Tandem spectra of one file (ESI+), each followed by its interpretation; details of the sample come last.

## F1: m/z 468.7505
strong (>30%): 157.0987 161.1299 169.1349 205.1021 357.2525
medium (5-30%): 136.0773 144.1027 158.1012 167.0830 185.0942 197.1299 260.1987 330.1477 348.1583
By mass alone: 169.1349 C9H17N2O+, 144.1027 C7H14NO2+. Formula: undetermined. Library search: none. Retention 213 s.

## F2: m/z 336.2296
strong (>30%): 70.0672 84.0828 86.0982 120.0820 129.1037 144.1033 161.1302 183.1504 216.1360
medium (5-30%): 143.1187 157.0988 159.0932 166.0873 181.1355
By mass alone: 144.1033 C7H14NO2+, 143.1187 C7H15N2O+. Formula: undetermined. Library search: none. Retention 216 s.

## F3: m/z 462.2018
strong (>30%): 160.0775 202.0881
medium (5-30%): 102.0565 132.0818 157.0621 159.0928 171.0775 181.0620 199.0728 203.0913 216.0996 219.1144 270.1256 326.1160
By mass alone: 132.0818 C9H10N+. Formula: undetermined. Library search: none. Retention 218 s.

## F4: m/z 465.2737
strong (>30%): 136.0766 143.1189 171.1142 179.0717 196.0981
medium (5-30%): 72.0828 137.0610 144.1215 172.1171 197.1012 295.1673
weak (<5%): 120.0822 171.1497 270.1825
By mass alone: 143.1189 C7H15N2O+, 137.0610 C8H9O2+. Formula: undetermined. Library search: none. Retention 226 s.

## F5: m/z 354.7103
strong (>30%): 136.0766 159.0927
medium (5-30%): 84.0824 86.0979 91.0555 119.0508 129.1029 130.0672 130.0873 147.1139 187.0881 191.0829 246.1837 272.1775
By mass alone: 130.0873 C6H12NO2+, 91.0555 C7H7+. Formula: undetermined. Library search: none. Retention 226 s.

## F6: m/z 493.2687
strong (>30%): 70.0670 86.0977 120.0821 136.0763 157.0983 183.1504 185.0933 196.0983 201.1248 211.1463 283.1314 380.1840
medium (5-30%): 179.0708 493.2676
By mass alone: 86.0977 C5H12N+. Formula: undetermined. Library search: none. Retention 226 s.

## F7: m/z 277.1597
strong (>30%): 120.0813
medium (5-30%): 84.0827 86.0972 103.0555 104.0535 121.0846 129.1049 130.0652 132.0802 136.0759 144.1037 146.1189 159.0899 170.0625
By mass alone: 146.1189 C7H16NO2+, 103.0555 C8H7+, 86.0972 C5H12N+. Formula: undetermined. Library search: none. Retention 227 s.

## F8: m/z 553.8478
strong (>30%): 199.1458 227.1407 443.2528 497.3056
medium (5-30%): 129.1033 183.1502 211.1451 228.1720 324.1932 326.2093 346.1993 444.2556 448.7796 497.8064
Formula: undetermined. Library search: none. Retention 228 s.

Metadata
Source given for the study: food metagenome
Mass spectrometer: maXis
Setting: solid material, frozen
Material: Kiwi_fruit_raw
Method: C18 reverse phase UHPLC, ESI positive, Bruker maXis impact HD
Food category: food_source_plant
Extract: ethanol-water (19:1)
Data set: GFOP - Food - Beverage - Data set 1
